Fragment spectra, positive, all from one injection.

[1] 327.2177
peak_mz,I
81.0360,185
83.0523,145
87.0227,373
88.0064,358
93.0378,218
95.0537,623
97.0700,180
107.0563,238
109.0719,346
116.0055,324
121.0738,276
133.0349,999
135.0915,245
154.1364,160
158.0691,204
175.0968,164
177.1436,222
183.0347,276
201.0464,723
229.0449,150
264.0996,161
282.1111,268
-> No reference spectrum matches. No confident formula. Fragments with one fitting formula: 135.0915 C8H11N2+. It comes off at 3.7 min.

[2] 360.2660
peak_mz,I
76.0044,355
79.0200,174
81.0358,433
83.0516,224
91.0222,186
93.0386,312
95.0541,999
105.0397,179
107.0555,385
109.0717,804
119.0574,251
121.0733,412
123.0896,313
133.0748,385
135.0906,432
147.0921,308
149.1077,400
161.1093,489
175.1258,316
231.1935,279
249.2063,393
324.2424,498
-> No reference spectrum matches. No confident formula. Fragments with one fitting formula: 149.1077 C9H13N2+, 147.0921 C9H11N2+. It comes off at 3.9 min.

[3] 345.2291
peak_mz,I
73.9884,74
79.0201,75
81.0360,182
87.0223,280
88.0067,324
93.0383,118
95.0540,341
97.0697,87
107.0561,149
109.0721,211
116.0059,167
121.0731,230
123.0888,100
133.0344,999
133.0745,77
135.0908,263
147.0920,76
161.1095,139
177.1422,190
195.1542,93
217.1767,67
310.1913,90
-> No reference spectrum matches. No confident formula. Fragments with one fitting formula: 147.0920 C9H11N2+. It comes off at 3.6 min.

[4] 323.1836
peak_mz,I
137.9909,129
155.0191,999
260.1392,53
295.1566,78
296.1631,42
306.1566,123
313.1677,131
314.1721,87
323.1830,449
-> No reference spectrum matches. Ranked ion formulas (unconfirmed): C14H31N2O2S2+ 0.10. Mass differences fit NH3 to 306.1566. It comes off at 4.1 min.

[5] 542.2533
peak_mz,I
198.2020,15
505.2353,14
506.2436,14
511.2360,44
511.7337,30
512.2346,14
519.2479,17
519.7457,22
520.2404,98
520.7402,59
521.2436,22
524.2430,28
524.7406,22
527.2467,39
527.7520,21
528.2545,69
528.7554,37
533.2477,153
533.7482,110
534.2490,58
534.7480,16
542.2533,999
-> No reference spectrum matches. No confident formula. Mass differences fit H2O to 524.2430. It comes off at 4.2 min.

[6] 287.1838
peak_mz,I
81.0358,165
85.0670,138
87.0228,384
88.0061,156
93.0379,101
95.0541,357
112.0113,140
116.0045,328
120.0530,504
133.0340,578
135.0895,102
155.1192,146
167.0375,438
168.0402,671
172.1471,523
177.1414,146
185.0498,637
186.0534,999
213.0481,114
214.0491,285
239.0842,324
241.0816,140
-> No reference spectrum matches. No confident formula. It comes off at 3.9 min.

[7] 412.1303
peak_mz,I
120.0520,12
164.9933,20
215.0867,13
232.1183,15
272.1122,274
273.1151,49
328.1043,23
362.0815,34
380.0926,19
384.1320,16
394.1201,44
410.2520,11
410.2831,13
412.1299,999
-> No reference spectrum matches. Ranked ion formulas (unconfirmed): C19H21F3N3O2S+ 0.10. Mass differences fit H2O to 394.1201. It comes off at 3.9 min.

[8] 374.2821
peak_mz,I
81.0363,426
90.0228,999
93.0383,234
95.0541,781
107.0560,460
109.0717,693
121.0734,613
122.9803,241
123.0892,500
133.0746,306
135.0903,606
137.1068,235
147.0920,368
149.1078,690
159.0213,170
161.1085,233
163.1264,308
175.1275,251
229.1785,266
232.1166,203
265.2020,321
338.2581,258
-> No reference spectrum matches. No confident formula. Fragments with one fitting formula: 149.1078 C9H13N2+, 147.0920 C9H11N2+, 137.1068 C8H13N2+. It comes off at 4.0 min.

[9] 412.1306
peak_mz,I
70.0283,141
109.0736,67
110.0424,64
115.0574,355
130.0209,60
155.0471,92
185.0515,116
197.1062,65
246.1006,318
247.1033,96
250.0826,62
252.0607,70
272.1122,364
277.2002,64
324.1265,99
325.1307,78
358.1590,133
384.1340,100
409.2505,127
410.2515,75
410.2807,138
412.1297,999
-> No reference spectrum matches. No confident formula. Mass differences fit CO to 384.1340. Fragments with one fitting formula: 70.0283 C3H4NO+. It comes off at 4.0 min.

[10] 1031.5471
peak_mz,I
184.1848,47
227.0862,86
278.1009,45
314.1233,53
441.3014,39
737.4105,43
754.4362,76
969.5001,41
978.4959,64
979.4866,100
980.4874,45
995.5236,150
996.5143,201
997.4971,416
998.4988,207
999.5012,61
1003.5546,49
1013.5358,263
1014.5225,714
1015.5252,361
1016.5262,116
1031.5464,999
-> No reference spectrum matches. No confident formula. Mass differences fit H2O to 1013.5358, 2 H2O to 995.5236. It comes off at 4.1 min.

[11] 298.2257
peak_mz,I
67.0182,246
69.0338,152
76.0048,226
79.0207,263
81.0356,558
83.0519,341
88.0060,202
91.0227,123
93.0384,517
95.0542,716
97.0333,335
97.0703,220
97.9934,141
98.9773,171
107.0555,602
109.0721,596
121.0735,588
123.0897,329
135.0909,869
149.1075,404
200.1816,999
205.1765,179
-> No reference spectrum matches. No confident formula. Fragments with one fitting formula: 149.1075 C9H13N2+, 69.0338 C4H5O+, 67.0182 C4H3O+. It comes off at 4.4 min.

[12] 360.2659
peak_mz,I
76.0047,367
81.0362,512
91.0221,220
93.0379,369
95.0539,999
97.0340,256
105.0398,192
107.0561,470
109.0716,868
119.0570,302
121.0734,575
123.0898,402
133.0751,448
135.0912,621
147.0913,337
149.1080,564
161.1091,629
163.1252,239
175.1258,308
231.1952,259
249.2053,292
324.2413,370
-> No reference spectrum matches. No confident formula. Fragments with one fitting formula: 147.0913 C9H11N2+, 135.0912 C8H11N2+. It comes off at 3.9 min.

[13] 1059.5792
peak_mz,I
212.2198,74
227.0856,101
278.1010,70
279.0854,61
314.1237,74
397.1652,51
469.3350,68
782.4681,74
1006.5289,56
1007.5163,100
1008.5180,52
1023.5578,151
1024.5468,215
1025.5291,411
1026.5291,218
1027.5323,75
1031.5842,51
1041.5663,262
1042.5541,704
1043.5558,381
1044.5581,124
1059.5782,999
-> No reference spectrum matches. No confident formula. Mass differences fit H2O to 1041.5663, 2 H2O to 1023.5578. It comes off at 4.4 min.

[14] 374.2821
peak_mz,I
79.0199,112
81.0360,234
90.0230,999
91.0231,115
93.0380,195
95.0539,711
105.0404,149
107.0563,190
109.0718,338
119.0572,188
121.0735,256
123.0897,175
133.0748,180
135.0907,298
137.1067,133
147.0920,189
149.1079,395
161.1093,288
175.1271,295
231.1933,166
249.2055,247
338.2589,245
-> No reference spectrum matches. No confident formula. Fragments with one fitting formula: 147.0920 C9H11N2+. It comes off at 3.9 min.

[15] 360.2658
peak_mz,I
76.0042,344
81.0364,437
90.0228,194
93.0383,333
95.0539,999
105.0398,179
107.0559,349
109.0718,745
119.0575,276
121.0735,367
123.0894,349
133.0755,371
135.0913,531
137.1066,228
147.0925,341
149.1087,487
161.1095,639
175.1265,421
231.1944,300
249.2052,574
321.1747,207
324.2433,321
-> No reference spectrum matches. No confident formula. Mass differences fit 2 H2O to 324.2433. Fragments with one fitting formula: 135.0913 C8H11N2+. It comes off at 3.8 min.

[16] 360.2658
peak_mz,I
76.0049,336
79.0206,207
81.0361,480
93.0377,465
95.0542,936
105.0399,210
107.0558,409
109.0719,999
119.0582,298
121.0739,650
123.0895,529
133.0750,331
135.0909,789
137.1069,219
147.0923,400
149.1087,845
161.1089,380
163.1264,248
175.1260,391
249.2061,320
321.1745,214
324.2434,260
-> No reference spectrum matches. No confident formula. Mass differences fit 2 H2O to 324.2434. Fragments with one fitting formula: 137.1069 C8H13N2+. It comes off at 3.9 min.

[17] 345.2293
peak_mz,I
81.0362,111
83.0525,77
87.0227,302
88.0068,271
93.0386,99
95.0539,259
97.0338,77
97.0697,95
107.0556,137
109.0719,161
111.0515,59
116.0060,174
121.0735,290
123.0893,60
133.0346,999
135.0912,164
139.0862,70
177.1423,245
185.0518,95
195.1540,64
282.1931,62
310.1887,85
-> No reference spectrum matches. No confident formula. Fragments with one fitting formula: 139.0862 C7H11N2O+, 135.0912 C8H11N2+. It comes off at 3.7 min.

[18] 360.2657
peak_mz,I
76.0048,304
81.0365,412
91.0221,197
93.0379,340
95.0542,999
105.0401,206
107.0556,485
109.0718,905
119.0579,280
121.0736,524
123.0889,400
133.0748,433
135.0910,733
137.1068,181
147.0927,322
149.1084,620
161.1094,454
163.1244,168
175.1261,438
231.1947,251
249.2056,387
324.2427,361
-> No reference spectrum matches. No confident formula. Fragments with one fitting formula: 137.1068 C8H13N2+. It comes off at 3.8 min.

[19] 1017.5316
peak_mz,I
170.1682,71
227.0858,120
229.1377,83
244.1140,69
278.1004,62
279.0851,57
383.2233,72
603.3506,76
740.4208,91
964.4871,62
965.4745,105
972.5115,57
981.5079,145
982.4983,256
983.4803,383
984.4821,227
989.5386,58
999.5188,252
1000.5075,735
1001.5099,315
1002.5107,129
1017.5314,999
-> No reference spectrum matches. No confident formula. Mass differences fit H2O to 999.5188, 2 H2O to 981.5079. It comes off at 3.9 min.

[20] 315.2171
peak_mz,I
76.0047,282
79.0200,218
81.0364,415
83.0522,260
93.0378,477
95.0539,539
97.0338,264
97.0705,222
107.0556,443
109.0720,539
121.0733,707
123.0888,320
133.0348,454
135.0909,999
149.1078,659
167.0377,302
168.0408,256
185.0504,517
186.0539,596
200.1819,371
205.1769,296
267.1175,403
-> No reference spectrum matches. No confident formula. Fragments with one fitting formula: 149.1078 C9H13N2+. It comes off at 4.4 min.

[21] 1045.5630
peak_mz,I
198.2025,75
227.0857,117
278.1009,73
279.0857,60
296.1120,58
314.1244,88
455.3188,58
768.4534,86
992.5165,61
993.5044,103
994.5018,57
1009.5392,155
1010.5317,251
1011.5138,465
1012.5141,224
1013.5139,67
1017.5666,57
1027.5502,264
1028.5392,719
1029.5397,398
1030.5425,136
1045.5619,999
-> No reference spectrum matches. No confident formula. Mass differences fit H2O to 1027.5502, 2 H2O to 1009.5392. It comes off at 4.3 min.

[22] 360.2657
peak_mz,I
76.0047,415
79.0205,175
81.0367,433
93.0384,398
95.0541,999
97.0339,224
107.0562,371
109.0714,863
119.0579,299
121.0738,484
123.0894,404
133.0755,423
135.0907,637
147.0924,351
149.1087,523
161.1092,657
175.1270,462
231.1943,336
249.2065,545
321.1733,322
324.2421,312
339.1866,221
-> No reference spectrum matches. No confident formula. Fragments with one fitting formula: 133.0755 C8H9N2+. It comes off at 3.8 min.

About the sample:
Species: Bacillus sp.
MS platform: impact HD
Study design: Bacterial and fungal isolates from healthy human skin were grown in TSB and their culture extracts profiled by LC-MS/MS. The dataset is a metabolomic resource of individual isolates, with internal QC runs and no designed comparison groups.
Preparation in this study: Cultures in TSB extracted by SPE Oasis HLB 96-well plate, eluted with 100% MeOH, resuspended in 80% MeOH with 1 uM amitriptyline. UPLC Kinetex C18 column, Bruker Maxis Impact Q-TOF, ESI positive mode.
Medium: TSB
Extract: SPE HLB, 100% MeOH elution
Material: culture extract of skin isolate
Setting: human skin isolate
Project: Human Skin Microbiome Isolates
